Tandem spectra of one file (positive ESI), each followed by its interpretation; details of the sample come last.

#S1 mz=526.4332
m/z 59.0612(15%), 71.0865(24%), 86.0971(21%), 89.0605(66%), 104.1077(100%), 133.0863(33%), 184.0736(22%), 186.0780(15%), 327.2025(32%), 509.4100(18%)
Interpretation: Composition C27H60NO8+; not identified further. Class: Organooxygen compounds. A better scan would help confirm this. Elutes at 3.9 min.
Fragment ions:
71.0865 C5H11+
186.0780 C8H12NO4+
327.2025 C14H31O8+
509.4100 C27H57O8+ (NH3 lost)

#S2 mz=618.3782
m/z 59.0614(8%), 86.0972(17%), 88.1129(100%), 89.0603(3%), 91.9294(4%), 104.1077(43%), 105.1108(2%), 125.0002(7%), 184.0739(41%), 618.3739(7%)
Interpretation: Best ion formula, uncertain: C31H57NO9P+. The call may need more than this one scan. Elutes at 4.0 min.
Fragment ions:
86.0972 C5H12N+
88.1129 C5H14N+
104.1077 C5H14NO+
125.0002 C2H6O4P+
618.3739 C31H57NO9P+ (precursor)

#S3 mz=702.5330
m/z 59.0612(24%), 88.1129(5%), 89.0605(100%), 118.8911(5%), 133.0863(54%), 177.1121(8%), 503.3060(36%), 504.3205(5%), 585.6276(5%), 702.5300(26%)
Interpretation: Ion C35H76NO12+, likely [M+NH4]+ of C35H72O12; structure open. Class: Organooxygen compounds. A better scan would help confirm this. Elutes at 4.0 min.
Fragment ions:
89.0605 C4H9O2+
133.0863 C6H13O3+
177.1121 C8H17O4+
503.3060 C22H47O12+
Structure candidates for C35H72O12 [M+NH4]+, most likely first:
CCCCCCCCCCCCCOCCOCCOCCOCCOCCOCCOCCOCCOCCOCCOCCO 0.37
CC(C)CCCCCCCCCCOCCOCCOCCOCCOCCOCCOCCOCCOCCOCCOCCO 0.03
not listed 0.60

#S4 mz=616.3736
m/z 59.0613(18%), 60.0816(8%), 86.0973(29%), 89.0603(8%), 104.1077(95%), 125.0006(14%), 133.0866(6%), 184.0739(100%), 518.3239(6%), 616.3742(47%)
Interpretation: By mass alone: 104.1077 C5H14NO+, 89.0603 C4H9O2+, 86.0973 C5H12N+, 60.0816 C3H10N+, 59.0613 C2H7N2+. Possible markers: 104.1077 (choline). Elutes at 4.0 min.

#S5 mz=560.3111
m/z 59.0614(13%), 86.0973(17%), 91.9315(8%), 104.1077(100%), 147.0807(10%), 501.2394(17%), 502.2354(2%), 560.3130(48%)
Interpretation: Probably LPC 18:1, C26H52NO7P, as [M+K]+. Elutes at 4.0 min.
Fragment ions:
86.0973 C5H12N+
104.1077 C5H14NO+
147.0807 C10H11O+
501.2394 C23H43KO7P+ (C3H9N lost)
560.3130 C26H52KNO7P+ (precursor)

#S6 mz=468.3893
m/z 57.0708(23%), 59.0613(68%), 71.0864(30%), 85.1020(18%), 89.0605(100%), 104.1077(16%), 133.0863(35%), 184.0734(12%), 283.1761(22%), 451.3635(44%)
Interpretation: [M+NH4]+ of C24H50O7; a weak lead is Hexaethylene glycol monododecyl ether, CCCCCCCCCCCCOCCOCCOCCOCCOCCOCCO or something close to it. Class: Organooxygen compounds. Elutes at 4.0 min.
Fragment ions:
57.0708 C4H9+
71.0864 C5H11+
85.1020 C6H13+
283.1761 C12H27O7+
451.3635 C24H51O7+ (NH3 lost)
Structure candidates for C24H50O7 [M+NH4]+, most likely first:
Hexaethylene glycol monododecyl ether, CCCCCCCCCCCCOCCOCCOCCOCCOCCOCCO 0.61
not listed 0.39

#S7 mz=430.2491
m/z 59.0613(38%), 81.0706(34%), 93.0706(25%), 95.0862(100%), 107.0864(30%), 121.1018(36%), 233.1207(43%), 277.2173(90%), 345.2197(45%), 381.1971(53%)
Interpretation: By mass alone: 121.1018 C9H13+, 107.0864 C8H11+, 95.0862 C7H11+, 93.0706 C7H9+, 81.0706 C6H9+, 59.0613 C2H7N2+. Tentative formulas, best first: C27H32N3O2+ (93% of fragment height). Elutes at 4.0 min.

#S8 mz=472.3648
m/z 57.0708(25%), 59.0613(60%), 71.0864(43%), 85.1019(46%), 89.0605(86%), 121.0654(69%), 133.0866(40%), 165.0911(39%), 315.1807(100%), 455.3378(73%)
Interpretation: Ion C26H50NO6+, likely [M+NH4]+ of C26H46O6; structure open. Elutes at 4.0 min.
Fragment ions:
57.0708 C4H9+
71.0864 C5H11+
85.1019 C6H13+
121.0654 C8H9O+
165.0911 C10H13O2+
315.1807 C16H27O6+
455.3378 C26H47O6+ (NH3 lost)

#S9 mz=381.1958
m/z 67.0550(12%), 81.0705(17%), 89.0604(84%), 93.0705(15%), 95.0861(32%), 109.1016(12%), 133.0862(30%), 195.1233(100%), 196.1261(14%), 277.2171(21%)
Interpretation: By mass alone: 109.1016 C8H13+, 95.0861 C7H11+, 93.0705 C7H9+, 89.0604 C4H9O2+, 81.0705 C6H9+, 67.0550 C5H7+. Possible markers: 89.0604 (polyethylene glycol unit). Elutes at 4.0 min.

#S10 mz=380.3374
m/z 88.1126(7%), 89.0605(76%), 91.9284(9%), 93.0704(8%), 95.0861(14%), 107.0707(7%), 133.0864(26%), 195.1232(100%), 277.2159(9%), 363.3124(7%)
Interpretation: [M+NH4]+ of C20H42O5; a weak lead is 3,6,9,12-Tetraoxatetracosan-1-ol, CCCCCCCCCCCCOCCOCCOCCOCCO or something close to it. Elutes at 4.0 min.
Fragment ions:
93.0704 C7H9+
95.0861 C7H11+
107.0707 C4H11O3+
195.1232 C8H19O5+
363.3124 C20H43O5+ (NH3 lost)
Structure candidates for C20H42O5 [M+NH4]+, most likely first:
3,6,9,12-Tetraoxatetracosan-1-ol, CCCCCCCCCCCCOCCOCCOCCOCCO 0.53
not listed 0.47

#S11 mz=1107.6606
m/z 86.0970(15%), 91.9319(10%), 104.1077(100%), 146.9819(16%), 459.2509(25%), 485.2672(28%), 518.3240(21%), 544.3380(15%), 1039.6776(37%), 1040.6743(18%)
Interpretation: By mass alone: 104.1077 C5H14NO+, 86.0970 C5H12N+. Possible markers: 104.1077 (choline), 86.0970 (leucine or isoleucine immonium). Elutes at 4.0 min.

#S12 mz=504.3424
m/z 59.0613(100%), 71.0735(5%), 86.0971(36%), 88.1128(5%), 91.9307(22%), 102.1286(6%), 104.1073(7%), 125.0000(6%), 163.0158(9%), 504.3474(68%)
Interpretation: By mass alone: 104.1073 C5H14NO+, 102.1286 C6H16N+, 86.0971 C5H12N+, 59.0613 C2H7N2+. Elutes at 4.0 min.

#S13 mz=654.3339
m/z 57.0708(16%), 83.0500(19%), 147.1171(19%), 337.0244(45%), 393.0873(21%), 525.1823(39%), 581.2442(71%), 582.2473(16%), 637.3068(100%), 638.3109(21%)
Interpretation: Best ion formula, uncertain: C33H54NO8P2+. Elutes at 4.1 min.
Fragment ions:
57.0708 C4H9+
83.0500 C5H7O+
147.1171 C11H15+
393.0873 C15H23O8P2+
525.1823 C25H35O8P2+
581.2442 C29H43O8P2+ (C4H11N lost)
637.3068 C33H51O8P2+ (NH3 lost)
Structure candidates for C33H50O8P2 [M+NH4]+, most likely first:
CC(C)(C)c1ccc(OP2(=O)OCC3(CO2)COP(=O)(Oc2ccc(C(C)(C)C)cc2C(C)(C)C)OC3)c(C(C)(C)C)c1 0.51
not listed 0.49

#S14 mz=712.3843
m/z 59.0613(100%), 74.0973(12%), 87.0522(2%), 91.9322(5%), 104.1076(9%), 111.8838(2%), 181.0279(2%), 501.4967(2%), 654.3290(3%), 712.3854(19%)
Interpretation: By mass alone: 104.1076 C5H14NO+, 74.0973 C4H12N+, 59.0613 C2H7N2+. Elutes at 4.1 min.

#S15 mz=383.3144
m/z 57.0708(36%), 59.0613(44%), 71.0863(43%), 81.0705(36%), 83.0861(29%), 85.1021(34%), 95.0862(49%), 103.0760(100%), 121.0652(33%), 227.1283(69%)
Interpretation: Best ion formula, uncertain: C23H43O4+. This ion alone may not settle the call. Elutes at 4.1 min.
Fragment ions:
57.0708 C4H9+
71.0863 C5H11+
81.0705 C6H9+
83.0861 C6H11+
85.1021 C6H13+
95.0862 C7H11+
103.0760 C5H11O2+
121.0652 C8H9O+
227.1283 C12H19O4+

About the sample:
Organism or sample type: Homo sapiens
Acquired on: Q-Exactive
Preparation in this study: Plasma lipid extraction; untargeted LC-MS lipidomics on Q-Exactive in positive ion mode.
Material: plasma
Clinical group: normal control
Method: positive mode LC-MS, Q-Exactive
Title: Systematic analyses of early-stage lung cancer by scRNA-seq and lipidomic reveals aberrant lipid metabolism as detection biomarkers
